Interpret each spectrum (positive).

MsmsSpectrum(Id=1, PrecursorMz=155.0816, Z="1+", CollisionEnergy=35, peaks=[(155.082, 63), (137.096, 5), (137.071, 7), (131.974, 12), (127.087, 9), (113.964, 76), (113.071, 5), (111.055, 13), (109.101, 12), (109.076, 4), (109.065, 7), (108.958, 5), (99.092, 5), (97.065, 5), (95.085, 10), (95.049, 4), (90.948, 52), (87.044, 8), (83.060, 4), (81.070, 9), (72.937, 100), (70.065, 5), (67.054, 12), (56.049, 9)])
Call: The ion is C7H11N2O2+. May be an in-source fragment. Much of the strong signal is not assigned to this ion. The spectrum may be mixed. RT 5.4 min.

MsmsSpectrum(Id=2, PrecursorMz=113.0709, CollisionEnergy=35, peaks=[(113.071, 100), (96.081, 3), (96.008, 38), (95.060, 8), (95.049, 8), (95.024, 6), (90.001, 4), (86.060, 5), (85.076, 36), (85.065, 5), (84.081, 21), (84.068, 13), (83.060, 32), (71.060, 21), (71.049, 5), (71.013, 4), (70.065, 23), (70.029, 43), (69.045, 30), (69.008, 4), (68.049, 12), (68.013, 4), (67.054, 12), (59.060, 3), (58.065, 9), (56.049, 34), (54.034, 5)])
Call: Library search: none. Formula: undetermined. Losses from the precursor: CO to 85.076, CH2O to 83.060, C2H2O to 71.060, HNCO to 70.065. Small ions: 95.060 C5H7N2+, 86.060 C4H8NO+, 85.076 C4H9N2+, 85.065 C5H9O+, 83.060 C4H7N2+, 71.060 C3H7N2+, 71.049 C4H7O+, 70.065 C4H8N+, 70.029 C3H4NO+, 69.045 C3H5N2+, 69.008 C2HN2O+, 68.049 C4H6N+, 68.013 C3H2NO+, 67.054 C5H7+, 59.060 C2H7N2+, 58.065 C3H8N+, 56.049 C3H6N+, 54.034 C3H4N+. Often a marker: 70.065 (proline immonium); isomers are possible. The spectrum may be mixed. RT 5.5 min.

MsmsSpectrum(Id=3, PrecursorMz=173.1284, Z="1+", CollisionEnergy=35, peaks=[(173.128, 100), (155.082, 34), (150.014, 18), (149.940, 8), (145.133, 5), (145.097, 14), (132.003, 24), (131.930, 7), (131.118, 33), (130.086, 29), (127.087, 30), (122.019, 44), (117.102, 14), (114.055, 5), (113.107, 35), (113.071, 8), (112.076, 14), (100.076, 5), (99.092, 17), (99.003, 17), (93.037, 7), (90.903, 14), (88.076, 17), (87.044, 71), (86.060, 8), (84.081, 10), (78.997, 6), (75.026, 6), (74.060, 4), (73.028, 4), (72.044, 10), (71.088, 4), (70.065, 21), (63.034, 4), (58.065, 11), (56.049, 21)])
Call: Ion C8H17N2O2+, likely [M+H]+ of C8H16N2O2; structure open. (p = 0.84). RT 5.5 min.
Chance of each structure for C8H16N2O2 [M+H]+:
- 2-piperazin-1-ylethyl acetate, CC(=O)OCCN1CCNCC1 (22%)
- 1-[4-(2-hydroxyethyl)piperazin-1-yl]ethanone, CC(=O)N1CCN(CCO)CC1 (6%)
- other (72%)
Peak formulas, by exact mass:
- 56.049 = C3H6N+ loss of C5H11NO2
- 58.065 = C3H8N+ loss of C5H9NO2
- 70.065 = C4H8N+ loss of C4H9NO2
- 72.044 = C3H6NO+ loss of C5H11NO
- 73.028 = C3H5O2+ loss of C5H12N2
- 74.060 = C3H8NO+ loss of C5H9NO
- 84.081 = C5H10N+ loss of C3H7NO2
- 86.060 = C4H8NO+ loss of C4H9NO
- 87.044 = C4H7O2+ loss of C4H10N2
- 88.076 = C4H10NO+ loss of C4H7NO
- 99.092 = C5H11N2+ loss of C3H6O2
- 100.076 = C5H10NO+ loss of C3H7NO
- 112.076 = C6H10NO+ loss of C2H7NO
- 113.071 = C5H9N2O+ loss of C3H8O
- 113.107 = C6H13N2+ loss of C2H4O2
- 114.055 = C5H8NO2+ loss of C3H9N
- 117.102 = C5H13N2O+ loss of C3H4O
- 127.087 = C6H11N2O+ loss of C2H6O
- 130.086 = C6H12NO2+ loss of C2H5N
- 131.118 = C6H15N2O+ loss of C2H2O
- 145.097 = C6H13N2O2+ loss of C2H4
- 145.133 = C7H17N2O+ loss of CO
- 173.128 = C8H17N2O2+ precursor

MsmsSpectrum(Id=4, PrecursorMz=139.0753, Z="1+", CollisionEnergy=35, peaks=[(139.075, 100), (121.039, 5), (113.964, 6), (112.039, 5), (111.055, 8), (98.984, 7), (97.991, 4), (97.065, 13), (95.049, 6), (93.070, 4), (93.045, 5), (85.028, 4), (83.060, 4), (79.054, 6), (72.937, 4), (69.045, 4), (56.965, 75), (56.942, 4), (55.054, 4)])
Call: Ion formula probably C8H11O2+. The spectrum may be mixed. RT 5.6 min.

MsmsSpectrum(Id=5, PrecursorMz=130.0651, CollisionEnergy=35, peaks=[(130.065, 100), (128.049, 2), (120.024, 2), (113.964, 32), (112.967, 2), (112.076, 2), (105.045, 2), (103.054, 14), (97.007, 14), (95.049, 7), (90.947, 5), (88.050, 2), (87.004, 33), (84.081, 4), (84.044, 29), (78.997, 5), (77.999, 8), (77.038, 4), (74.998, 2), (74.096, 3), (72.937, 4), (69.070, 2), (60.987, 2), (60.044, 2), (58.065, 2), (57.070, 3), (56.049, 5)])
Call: Ion formula probably C9H8N+. The call may need more than this one scan. The spectrum may be mixed. RT 5.7 min.

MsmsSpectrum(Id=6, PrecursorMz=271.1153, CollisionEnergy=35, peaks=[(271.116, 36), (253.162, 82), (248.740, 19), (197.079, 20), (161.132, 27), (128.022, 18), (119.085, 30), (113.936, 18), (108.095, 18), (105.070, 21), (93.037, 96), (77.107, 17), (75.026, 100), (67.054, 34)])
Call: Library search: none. Formula: undetermined. Small ions: 119.085 C9H11+, 105.070 C8H9+, 67.054 C5H7+. RT 5.7 min.

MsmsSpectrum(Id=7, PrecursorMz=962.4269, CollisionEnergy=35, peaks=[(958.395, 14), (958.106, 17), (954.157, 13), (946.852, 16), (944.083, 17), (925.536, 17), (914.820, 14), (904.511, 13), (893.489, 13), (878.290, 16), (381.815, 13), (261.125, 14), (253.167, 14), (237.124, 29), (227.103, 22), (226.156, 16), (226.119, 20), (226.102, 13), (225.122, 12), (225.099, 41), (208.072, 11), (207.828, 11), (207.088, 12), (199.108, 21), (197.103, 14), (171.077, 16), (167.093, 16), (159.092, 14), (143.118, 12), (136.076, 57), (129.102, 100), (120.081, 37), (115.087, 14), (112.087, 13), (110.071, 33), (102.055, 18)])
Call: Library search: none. Formula: undetermined. Small ions: 171.077 C7H11N2O3+, 167.093 C7H11N4O+, 159.092 C10H11N2+, 143.118 C7H15N2O+, 136.076 C8H10NO+, 129.102 C6H13N2O+, 120.081 C8H10N+, 115.087 C5H11N2O+, 112.087 C5H10N3+, 110.071 C5H8N3+, 102.055 C4H8NO2+. Often a marker: 136.076 (tyrosine immonium), 120.081 (phenylalanine immonium), 110.071 (histidine immonium); isomers are possible. The spectrum may be mixed. RT 5.9 min.

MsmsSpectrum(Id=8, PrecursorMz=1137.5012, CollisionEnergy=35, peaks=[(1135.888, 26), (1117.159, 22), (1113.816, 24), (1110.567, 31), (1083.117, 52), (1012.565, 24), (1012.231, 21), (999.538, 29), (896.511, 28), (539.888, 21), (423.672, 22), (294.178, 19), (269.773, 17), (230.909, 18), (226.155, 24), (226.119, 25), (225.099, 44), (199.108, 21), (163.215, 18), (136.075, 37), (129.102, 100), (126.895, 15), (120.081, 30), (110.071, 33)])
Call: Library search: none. Formula: undetermined. Small ions: 136.075 C8H10NO+, 129.102 C6H13N2O+, 120.081 C8H10N+, 110.071 C5H8N3+. Often a marker: 136.075 (tyrosine immonium), 120.081 (phenylalanine immonium), 110.071 (histidine immonium); isomers are possible. The spectrum may be mixed. RT 5.9 min.

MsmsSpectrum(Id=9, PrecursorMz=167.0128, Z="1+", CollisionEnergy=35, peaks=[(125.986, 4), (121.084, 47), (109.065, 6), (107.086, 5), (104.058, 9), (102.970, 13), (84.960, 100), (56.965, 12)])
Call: Likely calcium adduct ion: CaC5H7N2O2+. (p = 0.59) The spectrum may be mixed. RT 5.9 min.

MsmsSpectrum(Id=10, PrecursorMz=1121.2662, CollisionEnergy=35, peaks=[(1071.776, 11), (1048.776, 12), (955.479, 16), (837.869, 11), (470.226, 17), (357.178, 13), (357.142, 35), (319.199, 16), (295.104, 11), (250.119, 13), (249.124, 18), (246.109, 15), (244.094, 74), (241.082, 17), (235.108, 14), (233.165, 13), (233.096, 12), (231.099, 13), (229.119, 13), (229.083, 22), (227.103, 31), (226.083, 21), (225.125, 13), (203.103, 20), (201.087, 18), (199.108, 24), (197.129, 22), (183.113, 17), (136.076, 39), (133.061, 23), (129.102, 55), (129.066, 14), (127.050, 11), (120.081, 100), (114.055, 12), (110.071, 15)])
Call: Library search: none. Formula: undetermined. Small ions: 136.076 C8H10NO+, 129.102 C6H13N2O+, 129.066 C5H9N2O2+, 127.050 C5H7N2O2+, 120.081 C8H10N+, 114.055 C5H8NO2+, 110.071 C5H8N3+. Often a marker: 136.076 (tyrosine immonium), 120.081 (phenylalanine immonium); isomers are possible. The spectrum may be mixed. RT 6.0 min.

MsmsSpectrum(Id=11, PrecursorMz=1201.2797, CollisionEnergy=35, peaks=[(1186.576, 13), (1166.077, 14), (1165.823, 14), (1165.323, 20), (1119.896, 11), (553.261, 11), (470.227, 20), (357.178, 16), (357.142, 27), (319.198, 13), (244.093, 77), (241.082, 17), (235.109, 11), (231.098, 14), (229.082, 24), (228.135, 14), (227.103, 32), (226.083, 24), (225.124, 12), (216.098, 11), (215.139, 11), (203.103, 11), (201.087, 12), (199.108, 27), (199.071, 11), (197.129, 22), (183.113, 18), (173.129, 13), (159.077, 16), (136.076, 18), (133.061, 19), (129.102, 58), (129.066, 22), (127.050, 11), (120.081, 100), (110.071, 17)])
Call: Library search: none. Formula: undetermined. Small ions: 173.129 C8H17N2O2+, 159.077 C6H11N2O3+, 136.076 C8H10NO+, 129.102 C6H13N2O+, 129.066 C5H9N2O2+, 127.050 C5H7N2O2+, 120.081 C8H10N+, 110.071 C5H8N3+. Often a marker: 136.076 (tyrosine immonium), 120.081 (phenylalanine immonium), 110.071 (histidine immonium); isomers are possible. The spectrum may be mixed. RT 6.0 min.

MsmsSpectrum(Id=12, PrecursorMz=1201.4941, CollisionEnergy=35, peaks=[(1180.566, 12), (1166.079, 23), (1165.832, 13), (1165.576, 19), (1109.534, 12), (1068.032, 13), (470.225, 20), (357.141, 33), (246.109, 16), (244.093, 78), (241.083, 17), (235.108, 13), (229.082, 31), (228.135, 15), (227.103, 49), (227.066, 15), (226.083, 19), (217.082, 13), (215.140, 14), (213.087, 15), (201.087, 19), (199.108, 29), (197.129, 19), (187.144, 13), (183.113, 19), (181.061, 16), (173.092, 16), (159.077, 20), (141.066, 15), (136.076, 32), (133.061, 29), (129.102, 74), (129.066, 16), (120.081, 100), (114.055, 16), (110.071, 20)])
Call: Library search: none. Formula: undetermined. Small ions: 173.092 C7H13N2O3+, 159.077 C6H11N2O3+, 141.066 C6H9N2O2+, 136.076 C8H10NO+, 129.102 C6H13N2O+, 129.066 C5H9N2O2+, 120.081 C8H10N+, 114.055 C5H8NO2+, 110.071 C5H8N3+. Often a marker: 136.076 (tyrosine immonium), 120.081 (phenylalanine immonium), 110.071 (histidine immonium); isomers are possible. The spectrum may be mixed. RT 6.0 min.

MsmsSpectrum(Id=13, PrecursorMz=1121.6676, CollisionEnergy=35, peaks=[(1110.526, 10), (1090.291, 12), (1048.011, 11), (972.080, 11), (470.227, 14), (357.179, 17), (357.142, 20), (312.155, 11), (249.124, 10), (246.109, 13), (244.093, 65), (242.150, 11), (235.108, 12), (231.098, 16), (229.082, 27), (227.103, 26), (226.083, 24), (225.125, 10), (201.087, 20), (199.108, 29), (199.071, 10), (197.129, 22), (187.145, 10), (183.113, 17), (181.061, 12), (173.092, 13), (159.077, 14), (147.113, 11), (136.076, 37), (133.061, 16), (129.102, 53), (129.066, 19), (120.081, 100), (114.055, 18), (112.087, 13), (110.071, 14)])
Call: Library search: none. Formula: undetermined. Small ions: 173.092 C7H13N2O3+, 159.077 C6H11N2O3+, 147.113 C6H15N2O2+, 136.076 C8H10NO+, 129.102 C6H13N2O+, 129.066 C5H9N2O2+, 120.081 C8H10N+, 114.055 C5H8NO2+, 112.087 C5H10N3+, 110.071 C5H8N3+. Often a marker: 136.076 (tyrosine immonium), 120.081 (phenylalanine immonium); isomers are possible. The spectrum may be mixed. RT 6.1 min.

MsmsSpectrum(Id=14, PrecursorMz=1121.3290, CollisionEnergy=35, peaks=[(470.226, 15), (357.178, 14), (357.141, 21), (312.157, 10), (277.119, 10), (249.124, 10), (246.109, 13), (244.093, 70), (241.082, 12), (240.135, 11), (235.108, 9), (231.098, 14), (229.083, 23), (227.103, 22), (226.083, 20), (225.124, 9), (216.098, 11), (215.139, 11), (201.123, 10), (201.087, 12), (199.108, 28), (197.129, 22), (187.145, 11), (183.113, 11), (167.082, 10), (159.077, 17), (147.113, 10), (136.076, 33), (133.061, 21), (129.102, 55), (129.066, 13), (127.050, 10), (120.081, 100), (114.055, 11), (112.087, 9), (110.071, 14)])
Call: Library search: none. Formula: undetermined. Small ions: 167.082 C8H11N2O2+, 159.077 C6H11N2O3+, 147.113 C6H15N2O2+, 136.076 C8H10NO+, 129.102 C6H13N2O+, 129.066 C5H9N2O2+, 127.050 C5H7N2O2+, 120.081 C8H10N+, 114.055 C5H8NO2+, 112.087 C5H10N3+, 110.071 C5H8N3+. Often a marker: 136.076 (tyrosine immonium), 120.081 (phenylalanine immonium); isomers are possible. The spectrum may be mixed. RT 6.1 min.

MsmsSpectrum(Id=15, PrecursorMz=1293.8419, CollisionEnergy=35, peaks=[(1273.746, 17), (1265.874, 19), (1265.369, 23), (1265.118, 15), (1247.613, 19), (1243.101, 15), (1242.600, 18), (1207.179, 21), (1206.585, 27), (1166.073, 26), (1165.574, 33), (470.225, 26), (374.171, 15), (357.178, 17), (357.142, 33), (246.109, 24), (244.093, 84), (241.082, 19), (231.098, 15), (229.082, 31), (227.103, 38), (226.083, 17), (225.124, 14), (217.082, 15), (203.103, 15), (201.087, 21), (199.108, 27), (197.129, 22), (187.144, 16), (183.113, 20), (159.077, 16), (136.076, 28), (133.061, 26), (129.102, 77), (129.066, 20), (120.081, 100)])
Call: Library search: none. Formula: undetermined. Small ions: 159.077 C6H11N2O3+, 136.076 C8H10NO+, 129.102 C6H13N2O+, 129.066 C5H9N2O2+, 120.081 C8H10N+. Often a marker: 136.076 (tyrosine immonium), 120.081 (phenylalanine immonium); isomers are possible. RT 6.1 min.

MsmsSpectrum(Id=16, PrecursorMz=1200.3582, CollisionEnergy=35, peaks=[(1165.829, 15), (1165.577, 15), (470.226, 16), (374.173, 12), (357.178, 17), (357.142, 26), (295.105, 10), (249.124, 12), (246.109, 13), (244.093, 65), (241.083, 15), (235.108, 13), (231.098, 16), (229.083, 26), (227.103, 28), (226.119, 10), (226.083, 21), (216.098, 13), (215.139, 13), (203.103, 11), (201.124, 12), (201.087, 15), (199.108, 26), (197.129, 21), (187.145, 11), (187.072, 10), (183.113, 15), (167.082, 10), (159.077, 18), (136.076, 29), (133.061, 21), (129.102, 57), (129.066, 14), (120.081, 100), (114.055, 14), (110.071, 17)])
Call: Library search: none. Formula: undetermined. Small ions: 167.082 C8H11N2O2+, 159.077 C6H11N2O3+, 136.076 C8H10NO+, 129.102 C6H13N2O+, 129.066 C5H9N2O2+, 120.081 C8H10N+, 114.055 C5H8NO2+, 110.071 C5H8N3+. Often a marker: 136.076 (tyrosine immonium), 120.081 (phenylalanine immonium), 110.071 (histidine immonium); isomers are possible. The spectrum may be mixed. RT 6.1 min.

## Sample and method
Sample origin: Homo sapiens
Instrument: Thermo Orbitrap Fusion Lumos Tribrid
Study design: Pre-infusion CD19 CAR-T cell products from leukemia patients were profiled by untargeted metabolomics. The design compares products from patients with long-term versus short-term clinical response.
This injection: method: reversed-phase positive mode; material: pre-infusion CD19 CAR-T cells; clinical group: leukemia; sample source: CAR-T cells; outcome: Long term responders
Data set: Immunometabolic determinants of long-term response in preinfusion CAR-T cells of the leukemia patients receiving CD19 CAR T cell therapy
